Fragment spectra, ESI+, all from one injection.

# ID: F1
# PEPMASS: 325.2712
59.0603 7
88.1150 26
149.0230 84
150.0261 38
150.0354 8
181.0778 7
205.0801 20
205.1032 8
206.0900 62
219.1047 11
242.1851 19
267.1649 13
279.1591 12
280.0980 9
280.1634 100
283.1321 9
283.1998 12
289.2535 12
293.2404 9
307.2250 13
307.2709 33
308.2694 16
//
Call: By mass alone: 59.0603 C2H7N2+. Observed at 1.5 min.

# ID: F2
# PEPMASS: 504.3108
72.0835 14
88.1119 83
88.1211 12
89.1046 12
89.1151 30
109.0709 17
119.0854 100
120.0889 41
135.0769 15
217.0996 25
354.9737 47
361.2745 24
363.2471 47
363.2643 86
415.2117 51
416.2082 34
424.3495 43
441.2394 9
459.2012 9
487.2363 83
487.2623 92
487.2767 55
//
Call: By mass alone: 119.0854 C9H11+, 88.1119 C5H14N+. Observed at 1.1 min.

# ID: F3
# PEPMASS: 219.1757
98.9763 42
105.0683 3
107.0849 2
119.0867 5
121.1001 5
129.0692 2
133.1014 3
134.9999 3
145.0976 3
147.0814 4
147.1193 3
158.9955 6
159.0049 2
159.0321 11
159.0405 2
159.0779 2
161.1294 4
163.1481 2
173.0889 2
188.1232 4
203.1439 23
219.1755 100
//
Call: By mass alone: 133.1014 C10H13+, 107.0849 C8H11+. Observed at 3.2 min.

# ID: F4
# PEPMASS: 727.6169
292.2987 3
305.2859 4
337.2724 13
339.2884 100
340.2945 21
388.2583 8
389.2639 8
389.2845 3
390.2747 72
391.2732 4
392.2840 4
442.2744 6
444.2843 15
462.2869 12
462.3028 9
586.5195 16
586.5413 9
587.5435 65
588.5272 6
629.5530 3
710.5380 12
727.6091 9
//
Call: Tentative formulas, best first: C42H83N2O7+ (78% of fragment height). Observed at 7.4 min.

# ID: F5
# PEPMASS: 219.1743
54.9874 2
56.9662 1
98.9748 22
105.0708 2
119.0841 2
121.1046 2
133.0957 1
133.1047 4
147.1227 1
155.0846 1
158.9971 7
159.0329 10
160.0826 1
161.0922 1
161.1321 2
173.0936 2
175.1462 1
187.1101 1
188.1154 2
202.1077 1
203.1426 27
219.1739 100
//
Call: By mass alone: 161.1321 C12H17+, 105.0708 C8H9+. Observed at 5.3 min.

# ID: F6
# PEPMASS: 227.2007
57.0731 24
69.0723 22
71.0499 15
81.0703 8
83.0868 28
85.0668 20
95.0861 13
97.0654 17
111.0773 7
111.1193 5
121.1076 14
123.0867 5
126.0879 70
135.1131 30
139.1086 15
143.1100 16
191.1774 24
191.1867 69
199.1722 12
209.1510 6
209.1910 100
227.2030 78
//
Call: Neutral losses: H2O to 209.1910. By mass alone: 97.0654 C6H9O+, 95.0861 C7H11+, 81.0703 C6H9+, 71.0499 C4H7O+. Observed at 1.4 min.

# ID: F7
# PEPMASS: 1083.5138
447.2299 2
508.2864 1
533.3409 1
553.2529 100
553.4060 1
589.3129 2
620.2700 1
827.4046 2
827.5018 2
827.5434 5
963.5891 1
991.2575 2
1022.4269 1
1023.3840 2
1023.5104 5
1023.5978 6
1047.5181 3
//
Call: Best ion formula, uncertain: C66H76NaO12+. This ion alone may not settle the call. Some main peaks are unassigned, so the spectrum may be mixed. Observed at 2.3 min.

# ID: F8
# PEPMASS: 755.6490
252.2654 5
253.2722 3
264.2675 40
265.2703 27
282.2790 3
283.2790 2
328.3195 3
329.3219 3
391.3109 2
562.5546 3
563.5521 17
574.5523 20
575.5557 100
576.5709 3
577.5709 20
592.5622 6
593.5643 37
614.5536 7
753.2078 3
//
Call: Tentative formulas, best first: C44H87N2O7+ (76% of fragment height). Observed at 7.2 min.

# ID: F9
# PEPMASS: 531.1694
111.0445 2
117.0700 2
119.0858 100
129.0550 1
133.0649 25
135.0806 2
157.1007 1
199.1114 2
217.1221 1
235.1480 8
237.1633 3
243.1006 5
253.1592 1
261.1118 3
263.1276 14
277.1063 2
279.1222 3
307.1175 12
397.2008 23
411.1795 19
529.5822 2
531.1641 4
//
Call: Tentative formulas, best first: C27H33O7P2+ (97% of fragment height). By mass alone: 119.0858 C9H11+. Observed at 2.2 min.

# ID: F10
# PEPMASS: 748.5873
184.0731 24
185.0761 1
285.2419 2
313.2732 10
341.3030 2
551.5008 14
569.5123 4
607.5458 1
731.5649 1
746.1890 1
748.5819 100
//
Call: Tentative formulas, best first: C48H78NO5+ (92% of fragment height). Observed at 7.1 min.

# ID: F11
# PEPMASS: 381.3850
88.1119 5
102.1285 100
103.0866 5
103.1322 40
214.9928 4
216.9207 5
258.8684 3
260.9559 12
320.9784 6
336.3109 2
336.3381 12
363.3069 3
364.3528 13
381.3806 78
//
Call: By mass alone: 103.0866 C4H11N2O+, 102.1285 C6H16N+. Observed at 3.9 min.

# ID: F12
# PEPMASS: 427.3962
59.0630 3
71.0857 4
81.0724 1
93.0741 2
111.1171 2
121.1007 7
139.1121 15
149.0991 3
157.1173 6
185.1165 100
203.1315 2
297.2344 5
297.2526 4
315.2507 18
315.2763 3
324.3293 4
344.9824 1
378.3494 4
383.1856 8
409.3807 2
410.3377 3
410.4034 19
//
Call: By mass alone: 139.1121 C9H15O+, 121.1007 C9H13+. Observed at 5.6 min.

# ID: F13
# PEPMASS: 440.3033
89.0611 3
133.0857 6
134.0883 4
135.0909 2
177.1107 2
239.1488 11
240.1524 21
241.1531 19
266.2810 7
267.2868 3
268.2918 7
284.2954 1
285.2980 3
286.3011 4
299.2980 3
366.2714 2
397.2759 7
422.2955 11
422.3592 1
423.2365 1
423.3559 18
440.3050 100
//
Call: Best ion formula, uncertain: C21H45NO6P+. What was isolated is the M+2 isotope of that ion. Observed at 2.1 min.

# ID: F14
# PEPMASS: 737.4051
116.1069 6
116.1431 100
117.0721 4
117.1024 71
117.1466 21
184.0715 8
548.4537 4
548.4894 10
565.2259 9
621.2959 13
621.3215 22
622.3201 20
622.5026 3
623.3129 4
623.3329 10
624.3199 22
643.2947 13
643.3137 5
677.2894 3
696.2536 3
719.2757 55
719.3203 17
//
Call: By mass alone: 117.1024 C5H13N2O+, 116.1431 C7H18N+. Observed at 4.7 min.

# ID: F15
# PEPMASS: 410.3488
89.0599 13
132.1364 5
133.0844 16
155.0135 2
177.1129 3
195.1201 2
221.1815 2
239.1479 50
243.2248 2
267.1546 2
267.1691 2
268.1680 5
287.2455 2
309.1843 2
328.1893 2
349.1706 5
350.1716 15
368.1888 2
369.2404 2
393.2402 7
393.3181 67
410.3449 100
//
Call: Ion C21H48NO6+, likely [M+NH4]+ of C21H44O6; structure open. This scan alone may not settle the call. Observed at 1.5 min.
Annotated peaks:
  410.3449 C21H48NO6+ precursor
  393.3181 C21H45O6+ (NH3 lost)
  239.1479 C10H23O6+
Ranked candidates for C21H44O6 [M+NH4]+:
  2-[2-[2-[2-(2-undecoxyethoxy)ethoxy]ethoxy]ethoxy]ethanol, CCCCCCCCCCCOCCOCCOCCOCCOCCO (0.37)
  CCCCCCCC(C)CCOCCOCCOCCOCCOCCO (0.03)
  CC(C)CCCCCCCCOCCOCCOCCOCCOCCO (0.03)
  something else (0.57)

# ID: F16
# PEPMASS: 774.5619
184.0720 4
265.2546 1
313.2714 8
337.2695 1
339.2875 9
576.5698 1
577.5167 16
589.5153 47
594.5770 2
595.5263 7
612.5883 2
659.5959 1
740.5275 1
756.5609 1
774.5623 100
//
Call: Best ion formula, uncertain: C42H81NO9P+. Observed at 5.8 min.
Annotated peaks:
  774.5623 C42H81NO9P+ precursor
  612.5883 C38H78NO4+
  595.5263 C37H71O5+
  589.5153 C38H69O4+
  577.5167 C37H69O4+
  339.2875 C21H39O3+
  313.2714 C19H37O3+
  184.0720 C5H15NO4P+

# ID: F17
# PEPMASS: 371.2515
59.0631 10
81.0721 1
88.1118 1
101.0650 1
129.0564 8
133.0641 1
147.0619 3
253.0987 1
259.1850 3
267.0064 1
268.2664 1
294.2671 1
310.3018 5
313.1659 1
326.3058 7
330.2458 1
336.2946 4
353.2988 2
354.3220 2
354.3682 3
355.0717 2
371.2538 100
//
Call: By mass alone: 88.1118 C5H14N+. Observed at 2.3 min.

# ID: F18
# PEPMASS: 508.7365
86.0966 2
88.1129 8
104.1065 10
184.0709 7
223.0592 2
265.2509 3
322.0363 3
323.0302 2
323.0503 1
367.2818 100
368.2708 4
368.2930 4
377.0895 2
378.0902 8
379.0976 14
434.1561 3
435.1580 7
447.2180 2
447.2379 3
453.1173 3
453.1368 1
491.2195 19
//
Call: By mass alone: 104.1065 C5H14NO+, 88.1129 C5H14N+. Observed at 2.1 min.

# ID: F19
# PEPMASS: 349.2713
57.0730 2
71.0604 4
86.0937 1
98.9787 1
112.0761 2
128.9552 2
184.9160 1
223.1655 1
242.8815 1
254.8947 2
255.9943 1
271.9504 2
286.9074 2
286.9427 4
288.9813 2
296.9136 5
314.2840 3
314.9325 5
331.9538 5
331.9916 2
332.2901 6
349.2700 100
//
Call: By mass alone: 112.0761 C6H10NO+, 71.0604 C3H7N2+. Observed at 3.8 min.

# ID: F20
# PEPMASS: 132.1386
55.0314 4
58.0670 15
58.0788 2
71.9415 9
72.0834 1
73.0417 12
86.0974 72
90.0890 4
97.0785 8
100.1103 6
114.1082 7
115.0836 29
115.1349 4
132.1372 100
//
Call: Neutral losses: C2H6O to 86.0974. By mass alone: 86.0974 C5H12N+. Possible markers: 86.0974 (leucine or isoleucine immonium). Observed at 3.5 min.

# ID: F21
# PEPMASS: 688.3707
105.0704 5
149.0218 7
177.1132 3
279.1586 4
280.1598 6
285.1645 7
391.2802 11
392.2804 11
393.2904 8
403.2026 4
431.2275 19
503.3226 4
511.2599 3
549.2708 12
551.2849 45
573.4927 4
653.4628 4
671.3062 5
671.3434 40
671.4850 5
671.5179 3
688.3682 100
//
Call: Neutral losses: NH3 to 671.3434. By mass alone: 105.0704 C8H9+. Observed at 3.7 min.

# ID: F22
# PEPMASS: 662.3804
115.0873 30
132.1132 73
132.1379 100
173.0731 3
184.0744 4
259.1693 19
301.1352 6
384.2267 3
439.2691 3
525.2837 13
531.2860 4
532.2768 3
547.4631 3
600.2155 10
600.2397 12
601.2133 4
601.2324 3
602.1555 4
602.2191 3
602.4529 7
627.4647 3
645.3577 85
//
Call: Neutral losses: NH3 to 645.3577. By mass alone: 132.1379 C7H18NO+, 132.1132 C5H14N3O+, 115.0873 C5H11N2O+. Observed at 2.2 min.

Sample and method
Organism or sample type: Mus musculus
Sample: time: 16 weeks of age; material: sciatic nerve; strain: C57BL/6; treatment: high-fat diet
Project: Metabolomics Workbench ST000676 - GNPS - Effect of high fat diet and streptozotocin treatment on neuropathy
